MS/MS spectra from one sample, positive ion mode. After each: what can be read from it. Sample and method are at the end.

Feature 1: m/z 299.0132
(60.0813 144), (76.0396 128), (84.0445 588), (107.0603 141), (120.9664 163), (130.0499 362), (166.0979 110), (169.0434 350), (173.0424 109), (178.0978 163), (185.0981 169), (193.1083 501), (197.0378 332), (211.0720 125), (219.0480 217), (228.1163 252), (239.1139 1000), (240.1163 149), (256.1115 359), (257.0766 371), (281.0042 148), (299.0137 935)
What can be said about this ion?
Losses from the precursor: HPO3 to 219.0480. By mass alone: 84.0445 C4H6NO+, 76.0396 C2H6NO2+, 60.0813 C3H10N+. Retention 0.3 min.

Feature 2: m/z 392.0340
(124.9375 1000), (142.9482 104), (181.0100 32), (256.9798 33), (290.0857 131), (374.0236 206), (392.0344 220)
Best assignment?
Losses from the precursor: H2O to 374.0236. Retention 0.3 min.

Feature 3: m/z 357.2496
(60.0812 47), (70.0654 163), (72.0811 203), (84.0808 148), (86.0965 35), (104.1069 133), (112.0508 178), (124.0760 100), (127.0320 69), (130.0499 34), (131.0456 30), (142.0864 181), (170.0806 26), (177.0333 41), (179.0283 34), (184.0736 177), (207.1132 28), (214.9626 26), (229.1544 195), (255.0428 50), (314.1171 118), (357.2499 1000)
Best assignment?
By mass alone: 142.0864 C7H12NO2+, 130.0499 C5H8NO3+, 124.0760 C7H10NO+, 112.0508 C4H6N3O+, 104.1069 C5H14NO+, 86.0965 C5H12N+, 84.0808 C5H10N+, 72.0811 C4H10N+, 70.0654 C4H8N+, 60.0812 C3H10N+. Ranked ion formulas (unconfirmed): C17H33N4O4+ (80% of fragment height). Retention 0.3 min.

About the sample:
Source: Mus musculus
Acquired on: Q Exactive
Preparation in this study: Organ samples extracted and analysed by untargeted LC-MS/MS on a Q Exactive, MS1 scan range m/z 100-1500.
Material: blood
Sex: female
Data set: ABX 3D Mouse Plates 22-28
